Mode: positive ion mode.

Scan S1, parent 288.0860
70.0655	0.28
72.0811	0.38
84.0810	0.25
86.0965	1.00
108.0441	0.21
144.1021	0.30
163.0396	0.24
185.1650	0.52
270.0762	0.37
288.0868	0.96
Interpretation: Neutral losses: H2O to 270.0762. Low-mass fragments fit 144.1021 C7H14NO2+, 86.0965 C5H12N+, 84.0810 C5H10N+, 72.0811 C4H10N+, 70.0655 C4H8N+. Formula: undetermined. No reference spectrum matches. Retention time: 32 s.

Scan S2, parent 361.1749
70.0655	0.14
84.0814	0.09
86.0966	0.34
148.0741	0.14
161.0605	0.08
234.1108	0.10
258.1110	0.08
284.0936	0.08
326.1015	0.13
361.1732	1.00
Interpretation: Low-mass fragments fit 86.0966 C5H12N+, 84.0814 C5H10N+, 70.0655 C4H8N+. Formula: undetermined. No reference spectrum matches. Retention time: 177 s.

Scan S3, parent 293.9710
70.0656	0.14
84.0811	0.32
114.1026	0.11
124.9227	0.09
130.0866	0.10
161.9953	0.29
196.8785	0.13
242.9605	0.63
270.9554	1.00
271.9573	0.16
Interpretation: Low-mass fragments fit 84.0811 C5H10N+, 70.0656 C4H8N+. Formula: undetermined. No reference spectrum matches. Retention time: 15 s.

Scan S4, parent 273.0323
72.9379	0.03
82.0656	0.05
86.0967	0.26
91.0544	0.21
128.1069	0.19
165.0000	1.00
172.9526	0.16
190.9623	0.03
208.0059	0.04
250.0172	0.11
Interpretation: Low-mass fragments fit 91.0544 C7H7+. Formula: undetermined. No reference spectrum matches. Retention time: 181 s.

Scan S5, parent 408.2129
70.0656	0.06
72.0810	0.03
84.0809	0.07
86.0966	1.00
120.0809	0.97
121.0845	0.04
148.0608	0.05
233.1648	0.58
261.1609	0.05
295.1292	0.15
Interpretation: Ion C20H30N3O6+, likely [M+H]+ of C20H29N3O6; structure open. Class: Polypeptides. Estimated probability 1.00. Retention time: 134 s.
Ranked candidates for C20H29N3O6 [M+H]+: Leu-Phe-Glu, CC(C)CC(N)C(=O)NC(Cc1ccccc1)C(=O)NC(CCC(=O)O)C(=O)O (28%) | Ile-Phe-Glu, CCC(C)C(N)C(=O)NC(Cc1ccccc1)C(=O)NC(CCC(=O)O)C(=O)O (17%) | other (55%)
Peak formulas, by exact mass: 70.0656 C4H8N+ | 84.0809 C5H10N+ | 86.0966 C5H12N+ | 120.0809 C8H10N+ | 148.0608 C5H10NO4+ | 233.1648 C14H21N2O+ (loss of C6H9NO5) | 261.1609 C15H21N2O2+ (loss of C5H9NO4) | 295.1292 C14H19N2O5+ (loss of C6H11NO)

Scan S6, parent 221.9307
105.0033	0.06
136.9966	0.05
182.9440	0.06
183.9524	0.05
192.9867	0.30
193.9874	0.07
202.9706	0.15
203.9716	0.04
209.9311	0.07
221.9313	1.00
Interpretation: Reads as inorganic or metal-containing ion. Estimated probability 0.65. Retention time: 13 s.

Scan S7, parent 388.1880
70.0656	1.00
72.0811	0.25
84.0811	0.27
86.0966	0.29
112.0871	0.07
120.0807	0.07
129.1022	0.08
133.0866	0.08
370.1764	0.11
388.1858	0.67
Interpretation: Low-mass fragments fit 133.0866 C6H13O3+, 129.1022 C6H13N2O+, 120.0807 C8H10N+, 112.0871 C5H10N3+, 86.0966 C5H12N+, 84.0811 C5H10N+, 72.0811 C4H10N+, 70.0656 C4H8N+. Tentative formulas, best first: C20H26N3O5+ 0.14. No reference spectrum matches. Retention time: 150 s.

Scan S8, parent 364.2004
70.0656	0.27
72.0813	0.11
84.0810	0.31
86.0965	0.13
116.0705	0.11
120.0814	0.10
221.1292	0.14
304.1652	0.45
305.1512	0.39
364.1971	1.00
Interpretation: Low-mass fragments fit 120.0814 C8H10N+, 116.0705 C5H10NO2+, 86.0965 C5H12N+, 84.0810 C5H10N+, 72.0813 C4H10N+, 70.0656 C4H8N+. Formula: undetermined. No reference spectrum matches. Retention time: 155 s.

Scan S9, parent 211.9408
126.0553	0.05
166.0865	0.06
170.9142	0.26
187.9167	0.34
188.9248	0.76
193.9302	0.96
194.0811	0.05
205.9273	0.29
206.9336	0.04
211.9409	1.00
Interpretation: Reads as inorganic or metal-containing ion. Estimated probability 0.80. Retention time: 34 s.

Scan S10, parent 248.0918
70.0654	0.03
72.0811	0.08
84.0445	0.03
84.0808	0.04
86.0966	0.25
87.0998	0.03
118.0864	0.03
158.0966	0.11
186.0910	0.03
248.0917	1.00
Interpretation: Tentative formulas, best first: C13H14NO4+ 0.88. Top candidate: [M+H]+ of C13H13NO4. Under C13H14NO4+: assigned ions: 186.0910 C12H12NO+, 158.0966 C11H12N+, 84.0808 C5H10N+, 84.0445 C4H6NO+, 70.0654 C4H8N+. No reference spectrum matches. Retention time: 25 s.

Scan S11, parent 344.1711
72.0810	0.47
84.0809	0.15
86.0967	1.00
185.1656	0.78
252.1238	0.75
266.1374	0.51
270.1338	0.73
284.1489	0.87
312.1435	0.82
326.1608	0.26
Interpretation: Neutral losses: H2O to 326.1608. Tentative formulas, best first: C16H26NO7+ 0.89. Under C16H26NO7+: main product ions: 326.1608 C16H24NO6+, 312.1435 C15H22NO6+, 284.1489 C14H22NO5+, 270.1338 C13H20NO5+, 252.1238 C13H18NO4+, 86.0967 C5H12N+, 84.0809 C5H10N+, 72.0810 C4H10N+. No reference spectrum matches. Retention time: 178 s.

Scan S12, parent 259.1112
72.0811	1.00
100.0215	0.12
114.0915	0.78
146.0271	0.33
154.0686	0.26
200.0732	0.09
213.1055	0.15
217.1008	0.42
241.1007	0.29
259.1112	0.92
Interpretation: Ion C11H19N2O3S+, likely [M+H]+ of C11H18N2O3S; structure open. Estimated probability 0.76. Retention time: 142 s.
Peak formulas, by exact mass: 72.0811 C4H10N+ (loss of C7H9NO3S) | 100.0215 C4H6NS+ (loss of C7H13NO3) | 114.0915 C6H12NO+ (loss of C5H7NO2S) | 146.0271 C5H8NO2S+ (loss of C6H11NO) | 154.0686 C8H12NS+ (loss of C3H7NO3) | 213.1055 C10H17N2OS+ (loss of CH2O2) | 217.1008 C9H17N2O2S+ (loss of C2H2O) | 241.1007 C11H17N2O2S+ (loss of H2O) | 259.1112 precursor

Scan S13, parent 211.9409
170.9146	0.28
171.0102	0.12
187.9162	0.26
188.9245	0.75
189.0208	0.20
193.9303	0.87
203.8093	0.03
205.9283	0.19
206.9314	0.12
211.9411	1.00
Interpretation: Reads as inorganic or metal-containing ion. Estimated probability 0.80. Retention time: 106 s.

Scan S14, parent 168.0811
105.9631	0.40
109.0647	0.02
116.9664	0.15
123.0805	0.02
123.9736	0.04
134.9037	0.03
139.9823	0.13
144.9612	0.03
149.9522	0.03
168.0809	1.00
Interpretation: The ion is C12H10N+. May be an in-source fragment. Retention time: 135 s.

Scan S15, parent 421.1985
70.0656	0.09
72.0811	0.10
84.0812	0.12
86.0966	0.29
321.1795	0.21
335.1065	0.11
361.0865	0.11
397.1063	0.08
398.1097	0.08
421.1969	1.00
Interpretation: Low-mass fragments fit 86.0966 C5H12N+, 84.0812 C5H10N+, 72.0811 C4H10N+, 70.0656 C4H8N+. Formula: undetermined. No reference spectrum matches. Retention time: 170 s.

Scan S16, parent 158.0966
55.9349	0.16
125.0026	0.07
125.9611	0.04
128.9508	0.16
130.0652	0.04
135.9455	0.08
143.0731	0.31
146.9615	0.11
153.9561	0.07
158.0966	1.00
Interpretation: The ion is C11H12N+. May be an in-source fragment. Retention time: 135 s.

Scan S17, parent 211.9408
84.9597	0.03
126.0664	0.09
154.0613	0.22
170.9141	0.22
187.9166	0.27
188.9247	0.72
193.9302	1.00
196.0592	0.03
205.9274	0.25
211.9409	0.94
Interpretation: Reads as inorganic or metal-containing ion. Estimated probability 0.80. Retention time: 65 s.

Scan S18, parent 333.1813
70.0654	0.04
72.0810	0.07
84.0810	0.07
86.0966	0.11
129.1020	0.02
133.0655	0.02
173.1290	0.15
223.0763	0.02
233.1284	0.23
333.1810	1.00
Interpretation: Tentative formulas, best first: C18H25N2O4+ 0.82. Top candidate: [M+H]+ of C18H24N2O4. Under C18H25N2O4+: main product ions: 233.1284 C13H17N2O2+, 223.0763 C15H11O2+, 173.1290 C8H17N2O2+, 133.0655 C9H9O+, 129.1020 C6H13N2O+, 86.0966 C5H12N+, 84.0810 C5H10N+, 72.0810 C4H10N+, 70.0654 C4H8N+. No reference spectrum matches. Retention time: 152 s.

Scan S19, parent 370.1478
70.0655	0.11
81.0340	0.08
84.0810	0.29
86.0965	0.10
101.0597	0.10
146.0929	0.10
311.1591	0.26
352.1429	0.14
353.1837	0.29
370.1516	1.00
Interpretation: Low-mass fragments fit 146.0929 C5H12N3O2+, 101.0597 C5H9O2+, 86.0965 C5H12N+, 84.0810 C5H10N+, 81.0340 C5H5O+, 70.0655 C4H8N+. Formula: undetermined. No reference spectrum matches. Retention time: 30 s.

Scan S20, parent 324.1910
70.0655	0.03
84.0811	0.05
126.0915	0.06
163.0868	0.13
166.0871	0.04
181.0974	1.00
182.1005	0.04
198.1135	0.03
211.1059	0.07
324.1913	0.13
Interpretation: Ion C14H27N3NaO4+, likely [M+Na]+ of C14H27N3O4; structure open. Another ion of the same compound would help confirm this. Estimated probability 0.78. Retention time: 160 s.
Peak formulas, by exact mass: 84.0811 C5H10N+ | 126.0915 C7H12NO+ (loss of C7H15N2NaO3) | 163.0868 C9H11N2O+ (loss of C5H16NNaO3) | 166.0871 C9H12NO2+ (loss of C5H15N2NaO2) | 181.0974 C9H13N2O2+ (loss of C5H14NNaO2) | 211.1059 C8H16N2NaO3+ (loss of C6H11NO) | 324.1913 precursor

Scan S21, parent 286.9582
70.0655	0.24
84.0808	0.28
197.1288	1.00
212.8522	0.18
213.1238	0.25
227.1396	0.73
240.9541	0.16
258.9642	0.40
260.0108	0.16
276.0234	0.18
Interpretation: Neutral losses: CO to 258.9642, CH2O2 to 240.9541. Low-mass fragments fit 84.0808 C5H10N+, 70.0655 C4H8N+. Formula: undetermined. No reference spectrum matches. Retention time: 14 s.

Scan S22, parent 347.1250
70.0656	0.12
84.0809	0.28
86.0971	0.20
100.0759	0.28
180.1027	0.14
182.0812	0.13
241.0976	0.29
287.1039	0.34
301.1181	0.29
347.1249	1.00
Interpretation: Neutral losses: C2H4O2 to 287.1039. Low-mass fragments fit 100.0759 C5H10NO+, 86.0971 C5H12N+, 84.0809 C5H10N+, 70.0656 C4H8N+. Formula: undetermined. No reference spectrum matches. Retention time: 160 s.

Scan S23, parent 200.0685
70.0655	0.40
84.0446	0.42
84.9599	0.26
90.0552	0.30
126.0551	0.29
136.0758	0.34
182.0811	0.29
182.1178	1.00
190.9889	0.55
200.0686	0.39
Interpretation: Low-mass fragments fit 136.0758 C8H10NO+, 126.0551 C6H8NO2+, 90.0552 C3H8NO2+, 84.0446 C4H6NO+, 70.0655 C4H8N+. Formula: undetermined. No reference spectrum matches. Retention time: 16 s.

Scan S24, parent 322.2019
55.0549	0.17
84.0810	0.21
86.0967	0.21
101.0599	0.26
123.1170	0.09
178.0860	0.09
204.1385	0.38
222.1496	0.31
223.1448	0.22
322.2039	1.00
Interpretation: Tentative formulas, best first: C18H28NO4+ 0.54. Under C18H28NO4+: main product ions: 222.1496 C13H20NO2+, 204.1385 C13H18NO+, 178.0860 C10H12NO2+, 123.1170 C9H15+, 101.0599 C5H9O2+, 86.0967 C5H12N+, 84.0810 C5H10N+, 55.0549 C4H7+. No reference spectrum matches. Retention time: 168 s.

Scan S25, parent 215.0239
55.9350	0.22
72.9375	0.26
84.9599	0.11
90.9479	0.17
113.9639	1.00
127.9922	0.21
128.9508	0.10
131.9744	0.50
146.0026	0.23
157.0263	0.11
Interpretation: Reads as inorganic or metal-containing ion. Estimated probability 0.80. Retention time: 149 s.

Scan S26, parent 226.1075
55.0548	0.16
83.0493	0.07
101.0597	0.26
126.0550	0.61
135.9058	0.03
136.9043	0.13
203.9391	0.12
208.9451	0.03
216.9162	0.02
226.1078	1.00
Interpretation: Tentative composition C11H16NO4+. Another ion of the same compound would help confirm this. Estimated probability 0.57. Retention time: 46 s.
Peak formulas, by exact mass: 55.0548 C4H7+ (loss of C7H9NO4) | 83.0493 C5H7O+ (loss of C6H9NO3) | 101.0597 C5H9O2+ (loss of C6H7NO2) | 126.0550 C6H8NO2+ (loss of C5H8O2) | 226.1078 precursor

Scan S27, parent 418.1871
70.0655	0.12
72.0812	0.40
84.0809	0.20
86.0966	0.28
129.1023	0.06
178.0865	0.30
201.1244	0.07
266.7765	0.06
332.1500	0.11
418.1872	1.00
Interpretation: Low-mass fragments fit 129.1023 C6H13N2O+, 86.0966 C5H12N+, 84.0809 C5H10N+, 72.0812 C4H10N+, 70.0655 C4H8N+. Tentative formulas, best first: C23H24N5O3+ 0.46. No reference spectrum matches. Retention time: 137 s.

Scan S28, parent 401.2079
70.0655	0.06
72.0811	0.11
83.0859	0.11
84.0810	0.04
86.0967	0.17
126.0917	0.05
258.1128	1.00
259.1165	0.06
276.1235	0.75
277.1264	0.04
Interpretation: Tentative formulas, best first: C22H29N2O5+ 0.60. Top candidate: [M+H]+ of C22H28N2O5. Under C22H29N2O5+: fragment formulas: 276.1235 C15H18NO4+, 258.1128 C15H16NO3+, 126.0917 C7H12NO+, 86.0967 C5H12N+, 84.0810 C5H10N+, 83.0859 C6H11+, 72.0811 C4H10N+, 70.0655 C4H8N+. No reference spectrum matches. Retention time: 180 s.

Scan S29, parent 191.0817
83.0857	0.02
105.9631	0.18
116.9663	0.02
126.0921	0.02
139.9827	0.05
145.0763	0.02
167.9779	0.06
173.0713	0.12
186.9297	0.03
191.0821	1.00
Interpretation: Tentative composition C10H11N2O2+. The call may need more than this one scan. Retention time: 172 s.

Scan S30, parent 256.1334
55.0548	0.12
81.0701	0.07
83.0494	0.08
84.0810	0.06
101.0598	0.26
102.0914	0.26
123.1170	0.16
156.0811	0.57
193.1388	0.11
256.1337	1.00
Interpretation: Ion C16H18NO2+, likely [M]+ of C16H18NO2; structure open. Estimated probability 0.88. Retention time: 144 s.
Ranked candidates for C16H18NO2 [M]+: O=C(O)CCCC[n+]1ccc(-c2ccccc2)cc1 (in silico) (18%) | O=C(O)CCCC[n+]1cccc(-c2ccccc2)c1 (in silico) (3%) | other (79%)
Peak formulas, by exact mass: 55.0548 C4H7+ | 81.0701 C6H9+ (loss of C10H9NO2) | 83.0494 C5H7O+ (loss of C11H11NO) | 84.0810 C5H10N+ (loss of C11H8O2) | 101.0598 C5H9O2+ (loss of C11H9N) | 102.0914 C5H12NO+ (loss of C11H6O) | 156.0811 C11H10N+ (loss of C5H8O2) | 256.1337 precursor

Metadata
Species: Homo sapiens
Mass spectrometer: Q Exactive
Study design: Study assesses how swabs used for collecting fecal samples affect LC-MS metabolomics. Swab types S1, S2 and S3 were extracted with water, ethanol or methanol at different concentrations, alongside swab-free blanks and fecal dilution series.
Material: feces
Method: C18 RP-UHPLC Q Exactive positive
Study: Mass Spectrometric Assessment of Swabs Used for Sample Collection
Keywords: Swab, metabolomics, GNPS, feces
